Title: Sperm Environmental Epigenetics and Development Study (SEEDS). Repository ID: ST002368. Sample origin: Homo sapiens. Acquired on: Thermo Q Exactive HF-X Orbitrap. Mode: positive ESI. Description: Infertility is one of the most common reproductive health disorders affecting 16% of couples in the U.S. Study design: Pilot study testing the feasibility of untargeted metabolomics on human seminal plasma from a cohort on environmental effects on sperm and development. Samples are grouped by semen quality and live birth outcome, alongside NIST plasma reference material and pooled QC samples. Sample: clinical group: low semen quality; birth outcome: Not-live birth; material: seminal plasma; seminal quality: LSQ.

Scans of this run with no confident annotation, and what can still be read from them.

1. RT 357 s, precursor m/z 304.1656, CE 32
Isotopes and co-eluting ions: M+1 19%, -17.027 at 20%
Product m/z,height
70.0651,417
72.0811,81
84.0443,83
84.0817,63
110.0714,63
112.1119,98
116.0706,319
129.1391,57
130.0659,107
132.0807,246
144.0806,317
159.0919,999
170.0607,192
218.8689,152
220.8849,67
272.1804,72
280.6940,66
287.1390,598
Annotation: Likely tryptophylvaline, CC(C)C(NC(=O)C(N)Cc1c[nH]c2ccccc12)C(=O)O or a close isomer (C16H21N3O3, [M+H]+). Estimated probability 0.72.
Peak formulas, by exact mass: 70.0651 C4H8N+; 72.0811 C4H10N+; 84.0443 C4H6NO+; 84.0817 C5H10N+; 110.0714 C5H8N3+ (C11H14O3 lost); 112.1119 C7H14N+ (C9H8N2O3 lost); 116.0706 C5H10NO2+ (C11H12N2O lost); 129.1391 C7H17N2+ (C9H5NO3 lost); 130.0659 C9H8N+ (C7H14N2O3 lost); 132.0807 C9H10N+ (C7H12N2O3 lost); 144.0806 C10H10N+ (C6H12N2O3 lost); 159.0919 C10H11N2+ (C6H11NO3 lost); 170.0607 C11H8NO+ (C5H14N2O2 lost); 287.1390 C16H19N2O3+ (NH3 lost)
Chance of each structure for C16H21N3O3 [M+H]+: tryptophylvaline, CC(C)C(NC(=O)C(N)Cc1c[nH]c2ccccc12)C(=O)O 72%; something else 28%

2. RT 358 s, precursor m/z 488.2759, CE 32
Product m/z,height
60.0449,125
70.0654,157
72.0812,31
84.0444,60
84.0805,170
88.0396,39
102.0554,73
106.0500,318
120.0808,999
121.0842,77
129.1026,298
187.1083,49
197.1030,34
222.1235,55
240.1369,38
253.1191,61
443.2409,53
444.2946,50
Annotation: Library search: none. Tentative formulas, best first: C26H38N3O6+ (88% of fragment height). Low-mass fragments fit 129.1026 C6H13N2O+, 120.0808 C8H10N+, 106.0500 C3H8NO3+, 102.0554 C4H8NO2+, 84.0805 C5H10N+, 84.0444 C4H6NO+, 70.0654 C4H8N+, 60.0449 C2H6NO+. Commonly read as 120.0808 (phenylalanine immonium), 84.0805 (lysine or pipecolate immonium), 70.0654 (proline immonium), though other structures fit. The spectrum may be mixed.

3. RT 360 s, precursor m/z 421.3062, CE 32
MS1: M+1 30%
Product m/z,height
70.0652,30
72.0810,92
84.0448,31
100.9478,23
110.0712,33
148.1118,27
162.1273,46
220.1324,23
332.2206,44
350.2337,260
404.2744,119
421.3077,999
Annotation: Ion formula probably C24H41N2O4+. Estimated probability 0.68.
Peak formulas, by exact mass: 70.0652 C4H8N+; 72.0810 C4H10N+; 84.0448 C4H6NO+; 148.1118 C10H14N+; 162.1273 C11H16N+; 350.2337 C20H32NO4+ (C4H9N lost); 421.3077 C24H41N2O4+ precursor

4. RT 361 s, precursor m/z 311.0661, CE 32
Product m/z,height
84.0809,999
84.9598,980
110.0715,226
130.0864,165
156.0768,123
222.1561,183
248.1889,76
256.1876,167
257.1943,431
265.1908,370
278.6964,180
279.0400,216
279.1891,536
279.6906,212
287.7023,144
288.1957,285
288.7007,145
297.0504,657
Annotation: Reads as inorganic or metal-containing ion. This scan alone may not settle the call. Estimated probability 0.78. The spectrum may be mixed.

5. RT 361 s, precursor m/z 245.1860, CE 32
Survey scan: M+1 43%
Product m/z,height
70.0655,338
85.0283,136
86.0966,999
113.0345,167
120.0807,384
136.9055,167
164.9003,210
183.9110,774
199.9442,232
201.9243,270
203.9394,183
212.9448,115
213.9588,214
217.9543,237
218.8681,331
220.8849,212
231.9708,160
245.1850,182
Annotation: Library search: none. Formula: undetermined. Low-mass fragments fit 86.0966 C5H12N+, 85.0283 C4H5O2+, 70.0655 C4H8N+. Commonly read as 86.0966 (leucine or isoleucine immonium), 70.0655 (proline immonium), though other structures fit.

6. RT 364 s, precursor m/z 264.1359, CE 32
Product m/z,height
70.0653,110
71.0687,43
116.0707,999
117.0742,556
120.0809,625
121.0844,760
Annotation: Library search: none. Formula: undetermined. Low-mass fragments fit 120.0809 C8H10N+, 116.0707 C5H10NO2+, 70.0653 C4H8N+. Commonly read as 120.0809 (phenylalanine immonium), though other structures fit. The spectrum may be mixed.

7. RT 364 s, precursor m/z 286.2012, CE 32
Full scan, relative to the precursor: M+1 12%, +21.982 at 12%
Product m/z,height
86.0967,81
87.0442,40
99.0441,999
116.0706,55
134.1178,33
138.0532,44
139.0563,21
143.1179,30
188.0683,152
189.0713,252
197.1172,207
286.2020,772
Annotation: Ion formula probably C15H28NO4+. This scan alone may not settle the call. Estimated probability 0.74.
Peak formulas, by exact mass: 86.0967 C5H12N+; 87.0442 C4H7O2+ (C11H21NO2 lost); 99.0441 C5H7O2+ (C10H21NO2 lost); 116.0706 C5H10NO2+ (C10H18O2 lost); 197.1172 C11H17O3+ (C4H11NO lost); 286.2020 C15H28NO4+ precursor

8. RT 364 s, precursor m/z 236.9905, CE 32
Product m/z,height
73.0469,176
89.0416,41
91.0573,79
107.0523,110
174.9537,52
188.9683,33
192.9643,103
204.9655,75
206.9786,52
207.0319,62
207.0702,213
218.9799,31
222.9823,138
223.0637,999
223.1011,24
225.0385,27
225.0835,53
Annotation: Reads as siloxane background ion. Estimated probability 0.95. The spectrum may be mixed.

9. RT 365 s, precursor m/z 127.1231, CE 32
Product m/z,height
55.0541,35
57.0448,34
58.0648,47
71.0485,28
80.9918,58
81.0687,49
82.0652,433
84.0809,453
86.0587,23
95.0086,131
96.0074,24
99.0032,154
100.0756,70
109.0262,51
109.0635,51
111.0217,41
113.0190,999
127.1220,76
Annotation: Ion formula probably C7H15N2+. The call may need more than this one scan. The spectrum may be mixed.

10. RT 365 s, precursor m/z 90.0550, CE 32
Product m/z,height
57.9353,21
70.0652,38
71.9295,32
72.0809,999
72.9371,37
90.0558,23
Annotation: Ion formula C3H8NO2+; adduct and structure open. Some main peaks are unassigned, so the spectrum may be mixed. The spectrum may be mixed.

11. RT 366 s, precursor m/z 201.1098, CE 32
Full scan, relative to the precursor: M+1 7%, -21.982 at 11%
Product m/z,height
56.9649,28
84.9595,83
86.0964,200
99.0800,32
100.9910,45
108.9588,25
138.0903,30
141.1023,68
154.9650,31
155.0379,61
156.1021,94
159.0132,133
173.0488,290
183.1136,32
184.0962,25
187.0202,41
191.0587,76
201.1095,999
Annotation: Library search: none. Formula: undetermined. Low-mass fragments fit 156.1021 C8H14NO2+, 141.1023 C7H13N2O+.

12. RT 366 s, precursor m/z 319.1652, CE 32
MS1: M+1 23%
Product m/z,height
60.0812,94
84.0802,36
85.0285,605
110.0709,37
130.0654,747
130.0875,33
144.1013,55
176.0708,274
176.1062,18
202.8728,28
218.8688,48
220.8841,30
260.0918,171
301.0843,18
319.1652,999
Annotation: Tentatively C[N+](C)(C)CC(CC(=O)[O-])OC(=O)Cc1c[nH]c2ccccc12 (C17H22N2O4, [M+H]+). Estimated probability 0.64.
Peak formulas, by exact mass: 60.0812 C3H10N+; 84.0802 C5H10N+; 85.0285 C4H5O2+; 130.0654 C9H8N+ (C8H15NO4 lost); 144.1013 C7H14NO2+ (C10H9NO2 lost); 176.0708 C10H10NO2+ (C7H13NO2 lost); 260.0918 C14H14NO4+ (C3H9N lost); 319.1652 C17H23N2O4+ precursor
Chance of each structure for C17H22N2O4 [M+H]+: C[N+](C)(C)CC(CC(=O)[O-])OC(=O)Cc1c[nH]c2ccccc12 64%; something else 36%

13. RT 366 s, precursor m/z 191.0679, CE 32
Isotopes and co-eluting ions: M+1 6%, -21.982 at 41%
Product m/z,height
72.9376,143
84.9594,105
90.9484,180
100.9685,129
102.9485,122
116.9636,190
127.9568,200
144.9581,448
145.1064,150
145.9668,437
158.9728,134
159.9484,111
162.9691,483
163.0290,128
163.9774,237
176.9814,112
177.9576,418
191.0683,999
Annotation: Reads as inorganic or metal-containing ion. Estimated probability 0.80.

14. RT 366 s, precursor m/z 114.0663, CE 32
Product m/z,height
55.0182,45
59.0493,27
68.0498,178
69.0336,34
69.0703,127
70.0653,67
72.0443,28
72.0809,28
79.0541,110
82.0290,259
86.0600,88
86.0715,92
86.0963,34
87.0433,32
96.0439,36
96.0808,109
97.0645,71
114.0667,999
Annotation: Ion formula C4H8N3O+; adduct and structure open. The spectrum may be mixed.

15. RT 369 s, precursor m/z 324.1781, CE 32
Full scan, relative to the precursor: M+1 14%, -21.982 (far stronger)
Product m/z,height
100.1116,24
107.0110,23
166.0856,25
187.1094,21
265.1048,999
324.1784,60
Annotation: Likely the lipid CAR 8:1;O (C15H27NO5, [M+Na]+). Estimated probability 0.79.
Peak formulas, by exact mass: 265.1048 C12H18NaO5+ (C3H9N lost); 324.1784 C15H27NNaO5+ precursor

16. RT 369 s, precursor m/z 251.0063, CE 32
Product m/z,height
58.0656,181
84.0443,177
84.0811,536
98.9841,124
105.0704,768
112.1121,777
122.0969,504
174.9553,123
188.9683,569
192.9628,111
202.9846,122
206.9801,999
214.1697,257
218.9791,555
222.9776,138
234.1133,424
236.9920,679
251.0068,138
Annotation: Reads as inorganic or metal-containing ion. This scan alone may not settle the call. Estimated probability 0.78.

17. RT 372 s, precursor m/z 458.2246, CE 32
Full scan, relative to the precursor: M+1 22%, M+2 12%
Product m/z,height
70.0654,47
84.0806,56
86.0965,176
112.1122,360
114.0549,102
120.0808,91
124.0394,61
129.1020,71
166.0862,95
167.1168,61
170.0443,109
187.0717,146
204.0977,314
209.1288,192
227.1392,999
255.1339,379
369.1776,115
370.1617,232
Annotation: Ion C19H32N5O8+, likely [M+H]+ of C19H31N5O8; structure open. Estimated probability 0.81.
Peak formulas, by exact mass: 70.0654 C4H8N+; 84.0806 C5H10N+; 86.0965 C5H12N+; 112.1122 C7H14N+; 114.0549 C5H8NO2+; 120.0808 C8H10N+; 124.0394 C6H6NO2+; 129.1020 C6H13N2O+; 166.0862 C9H12NO2+; 170.0443 C7H8NO4+; 187.0717 C7H11N2O4+; 204.0977 C7H14N3O4+; 209.1288 C11H17N2O2+; 227.1392 C11H19N2O3+; 255.1339 C12H19N2O4+; 369.1776 C16H25N4O6+ (C3H7NO2 lost); 370.1617 C16H24N3O7+ (C3H8N2O lost)

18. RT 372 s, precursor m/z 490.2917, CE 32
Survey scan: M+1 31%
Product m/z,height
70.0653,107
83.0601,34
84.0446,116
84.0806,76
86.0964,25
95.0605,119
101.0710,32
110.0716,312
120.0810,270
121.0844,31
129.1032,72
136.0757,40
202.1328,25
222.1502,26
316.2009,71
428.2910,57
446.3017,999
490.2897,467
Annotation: Ion formula probably C26H40N3O6+. Estimated probability 0.85.
Peak formulas, by exact mass: 70.0653 C4H8N+; 84.0446 C4H6NO+; 84.0806 C5H10N+; 95.0605 C5H7N2+; 110.0716 C5H8N3+; 120.0810 C8H10N+; 129.1032 C6H13N2O+; 428.2910 C25H38N3O3+ (CH2O3 lost); 446.3017 C25H40N3O4+ (CO2 lost); 490.2897 C26H40N3O6+ precursor

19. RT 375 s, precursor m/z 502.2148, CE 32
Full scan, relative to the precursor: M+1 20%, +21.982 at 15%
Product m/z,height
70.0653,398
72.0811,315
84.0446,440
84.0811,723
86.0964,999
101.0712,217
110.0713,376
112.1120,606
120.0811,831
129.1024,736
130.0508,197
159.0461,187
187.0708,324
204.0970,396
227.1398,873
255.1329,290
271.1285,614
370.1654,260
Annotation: Ion C20H32N5O10+, likely [M+H]+ of C20H31N5O10; structure open. Estimated probability 0.79.
Peak formulas, by exact mass: 70.0653 C4H8N+; 72.0811 C4H10N+; 84.0446 C4H6NO+; 84.0811 C5H10N+; 86.0964 C5H12N+; 101.0712 C4H9N2O+; 110.0713 C5H8N3+; 112.1120 C7H14N+; 120.0811 C8H10N+; 129.1024 C6H13N2O+; 130.0508 C5H8NO3+; 187.0708 C7H11N2O4+; 227.1398 C11H19N2O3+; 255.1329 C10H17N5O3+•; 271.1285 C12H19N2O5+

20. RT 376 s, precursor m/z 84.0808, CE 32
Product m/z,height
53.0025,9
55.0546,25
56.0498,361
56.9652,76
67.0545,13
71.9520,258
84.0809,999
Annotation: Ion formula C5H10N+; adduct and structure open. This scan alone may not settle the call. Estimated probability 0.97. The spectrum may be mixed.
Peak formulas, by exact mass: 55.0546 C4H7+ (CH3N lost); 56.0498 C3H6N+ (C2H4 lost); 84.0809 C5H10N+ precursor
Chance of each structure for C5H11NO [M+H-H2O]+: N-Butylformamide, CCCCNC=O 8%; Pentanamide, CCCCC(N)=O 4%; N-Isobutylformamide, CC(C)CNC=O 3%; Diethylformamide, CCN(C=O)CC 3%; something else 82%

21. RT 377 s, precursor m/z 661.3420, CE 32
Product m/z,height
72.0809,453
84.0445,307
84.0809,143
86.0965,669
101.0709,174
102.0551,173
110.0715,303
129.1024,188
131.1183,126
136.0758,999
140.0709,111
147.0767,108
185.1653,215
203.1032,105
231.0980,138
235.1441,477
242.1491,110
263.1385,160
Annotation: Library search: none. Formula: undetermined. Low-mass fragments fit 147.0767 C5H11N2O3+, 140.0709 C7H10NO2+, 136.0758 C8H10NO+, 131.1183 C6H15N2O+, 129.1024 C6H13N2O+, 110.0715 C5H8N3+, 102.0551 C4H8NO2+, 101.0709 C4H9N2O+, 86.0965 C5H12N+, 84.0809 C5H10N+, 84.0445 C4H6NO+, 72.0809 C4H10N+. Commonly read as 136.0758 (tyrosine immonium), 110.0715 (histidine immonium), 86.0965 (leucine or isoleucine immonium), though other structures fit. The spectrum may be mixed.

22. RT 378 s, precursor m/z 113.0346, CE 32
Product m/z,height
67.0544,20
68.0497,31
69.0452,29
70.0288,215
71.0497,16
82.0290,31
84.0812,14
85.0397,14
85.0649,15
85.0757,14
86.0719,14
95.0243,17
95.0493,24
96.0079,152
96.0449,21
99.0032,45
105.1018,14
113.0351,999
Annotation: Tentatively Uracil, O=c1cc[nH]c(=O)[nH]1 (C4H4N2O2, [M+H]+). Estimated probability 0.64. The spectrum may be mixed.
Peak formulas, by exact mass: 69.0452 C3H5N2+ (CO2 lost); 70.0288 C3H4NO+ (HNCO lost); 85.0397 C3H5N2O+ (CO lost); 95.0243 C4H3N2O+ (H2O lost); 96.0079 C4H2NO2+ (NH3 lost); 113.0351 C4H5N2O2+ precursor
Chance of each structure for C4H4N2O2 [M+H]+: Uracil, O=c1cc[nH]c(=O)[nH]1 64%; something else 36%

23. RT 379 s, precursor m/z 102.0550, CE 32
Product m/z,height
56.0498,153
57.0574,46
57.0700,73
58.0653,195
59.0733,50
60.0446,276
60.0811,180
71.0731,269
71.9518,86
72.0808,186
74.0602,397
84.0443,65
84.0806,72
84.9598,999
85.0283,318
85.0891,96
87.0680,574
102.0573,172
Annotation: Ion C4H8NO2+, likely [M+H]+ of C4H7NO2; structure open. The spectrum may be mixed.

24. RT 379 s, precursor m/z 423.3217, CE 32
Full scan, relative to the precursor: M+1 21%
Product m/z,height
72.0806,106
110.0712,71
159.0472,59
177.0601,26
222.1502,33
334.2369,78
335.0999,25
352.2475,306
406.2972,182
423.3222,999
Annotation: Ion C24H43N2O4+, likely [M+H]+ of C24H42N2O4; structure open.

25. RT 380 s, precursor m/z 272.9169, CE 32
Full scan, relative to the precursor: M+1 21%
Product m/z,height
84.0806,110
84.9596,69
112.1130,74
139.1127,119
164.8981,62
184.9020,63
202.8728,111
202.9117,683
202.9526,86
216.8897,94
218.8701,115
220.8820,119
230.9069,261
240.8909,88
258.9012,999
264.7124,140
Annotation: Reads as inorganic or metal-containing ion. Estimated probability 0.80.
